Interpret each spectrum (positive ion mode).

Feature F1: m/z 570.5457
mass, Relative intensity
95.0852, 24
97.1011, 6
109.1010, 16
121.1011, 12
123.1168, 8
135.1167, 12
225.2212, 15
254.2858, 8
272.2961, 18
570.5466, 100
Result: By mass alone: 135.1167 C10H15+, 109.1010 C8H13+, 95.0852 C7H11+. No confident formula. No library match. Retention 16.1 min.

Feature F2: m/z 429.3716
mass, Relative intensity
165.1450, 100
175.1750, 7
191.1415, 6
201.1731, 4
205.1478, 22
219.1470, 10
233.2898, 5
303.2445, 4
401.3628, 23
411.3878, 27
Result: Ion formula C29H49O2+; adduct and structure open. A better scan would help confirm this. Much of the strong signal is not assigned to this ion. Retention 16.0 min.

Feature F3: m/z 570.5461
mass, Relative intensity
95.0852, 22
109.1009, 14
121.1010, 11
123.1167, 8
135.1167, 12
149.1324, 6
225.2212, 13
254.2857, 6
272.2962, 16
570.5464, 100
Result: By mass alone: 135.1167 C10H15+, 109.1009 C8H13+, 95.0852 C7H11+. No confident formula. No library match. Retention 15.9 min.

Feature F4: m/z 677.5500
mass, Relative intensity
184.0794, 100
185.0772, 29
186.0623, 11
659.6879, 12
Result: Reads as inorganic or metal-containing ion. A better scan would help confirm this. Confidence 0.78. Retention 16.0 min.

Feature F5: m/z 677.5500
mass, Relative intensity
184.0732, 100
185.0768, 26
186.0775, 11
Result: Reads as inorganic or metal-containing ion. A better scan would help confirm this. Confidence 0.78. Retention 16.0 min.

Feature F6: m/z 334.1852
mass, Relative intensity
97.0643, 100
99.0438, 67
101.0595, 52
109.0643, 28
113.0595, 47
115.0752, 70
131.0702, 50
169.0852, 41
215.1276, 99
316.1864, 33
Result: Best ion formula, uncertain: C15H28NO7+. The call may need more than this one scan. Confidence 0.81. Retention 16.3 min.

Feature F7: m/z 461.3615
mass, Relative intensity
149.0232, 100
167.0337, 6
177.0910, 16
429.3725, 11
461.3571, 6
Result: Fragments: 177.0910 C11H13O2+, 149.0232 C8H5O3+. Best ion formula, uncertain: C29H49O4+. Confidence 0.87. Retention 16.3 min.
Structure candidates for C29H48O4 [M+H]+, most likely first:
22% 2-henicosoxycarbonylbenzoic acid, CCCCCCCCCCCCCCCCCCCCCOC(=O)c1ccccc1C(=O)O
11% 1-O-decyl 2-O-undecyl benzene-1,2-dicarboxylate, CCCCCCCCCCCOC(=O)c1ccccc1C(=O)OCCCCCCCCCC
4% 2-O-heptan-2-yl 1-O-tetradecyl benzene-1,2-dicarboxylate, CCCCCCCCCCCCCCOC(=O)c1ccccc1C(=O)OC(C)CCCCC
4% 1-O-octyl 2-O-tridecyl benzene-1,2-dicarboxylate, CCCCCCCCCCCCCOC(=O)c1ccccc1C(=O)OCCCCCCCC
59% none of these

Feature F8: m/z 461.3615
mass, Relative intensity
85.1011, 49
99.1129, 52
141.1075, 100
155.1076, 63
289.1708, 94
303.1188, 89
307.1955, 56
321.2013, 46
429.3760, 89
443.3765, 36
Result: Ion formula C29H49O4+; adduct and structure open. A better scan would help confirm this. Much of the strong signal is not assigned to this ion. Retention 16.3 min.

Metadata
Mass spectrometer: LTQ Velos ETD
Run type: pooled QC
Method: LC-MS/MS lipidomics, positive mode
Title: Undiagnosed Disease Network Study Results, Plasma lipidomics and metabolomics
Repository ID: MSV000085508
